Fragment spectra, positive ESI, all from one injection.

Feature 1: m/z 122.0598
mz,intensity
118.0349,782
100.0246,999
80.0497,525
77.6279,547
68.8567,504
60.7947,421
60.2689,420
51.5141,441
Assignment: Ion formula probably C7H8NO+. This scan alone may not settle the call. Some main peaks are unassigned, so the spectrum may be mixed. RT = 1392 s Energy setting: 35.

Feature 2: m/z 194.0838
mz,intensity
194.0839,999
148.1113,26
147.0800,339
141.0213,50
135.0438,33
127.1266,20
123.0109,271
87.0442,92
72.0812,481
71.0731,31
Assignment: Likely formula C7H17NO4S ([M+H-H2O]+, ion C7H16NO3S+). This scan alone may not settle the call. Estimated probability 0.71. RT = 1396 s Energy setting: 35.
Possible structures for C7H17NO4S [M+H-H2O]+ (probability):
3-[2-hydroxypropyl(methyl)amino]propane-1-sulfonic acid, CC(O)CN(C)CCCS(=O)(=O)O, p=32%
not listed, p=68%
Peaks:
72.0812: C4H10N+ (C3H6O3S lost)
87.0442: C4H7O2+ (C3H9NOS lost)
123.0109: C3H7O3S+ (C4H9N lost)
194.0839: precursor

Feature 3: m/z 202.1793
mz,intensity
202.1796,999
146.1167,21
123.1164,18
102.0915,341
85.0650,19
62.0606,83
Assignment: Likely 4-Hydroxy-1-(2-hydroxyethyl)-2,2,6,6-tetramethylpiperidine, CC1(C)CC(O)CC(C)(C)N1CCO (C11H23NO2, [M+H]+). Class: Piperidines. Estimated probability 0.78. RT = 1399 s Energy setting: 35.
Possible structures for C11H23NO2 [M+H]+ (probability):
4-Hydroxy-1-(2-hydroxyethyl)-2,2,6,6-tetramethylpiperidine, CC1(C)CC(O)CC(C)(C)N1CCO, p=78%
1-(2-hydroxyethyl)-2,2,5,6-tetramethylpiperidin-4-ol, CC1C(O)CC(C)(C)N(CCO)C1C, p=4%
1-(2-hydroxyethyl)-2,2,5,5-tetramethylpiperidin-4-ol, CC1(C)CN(CCO)C(C)(C)CC1O, p=4%
not listed, p=14%
Peaks:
62.0606: C2H8NO+ (C9H16O lost)
85.0650: C5H9O+ (C6H15NO lost)
102.0915: C5H12NO+ (C6H12O lost)
123.1164: C9H15+ (C2H9NO2 lost)
146.1167: C7H16NO2+ (C4H8 lost)
202.1796: precursor

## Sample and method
Source: Mus musculus
Mass spectrometer: Thermo Q Exactive Orbitrap
Treatment: 13C-glucose infusion of dam for 3 hours
Genotype: Akita diabetic dam
Material: fetal brain
Time: embryonic day 15
Health: diabetic pregnancy (hyperglycemic)
Sample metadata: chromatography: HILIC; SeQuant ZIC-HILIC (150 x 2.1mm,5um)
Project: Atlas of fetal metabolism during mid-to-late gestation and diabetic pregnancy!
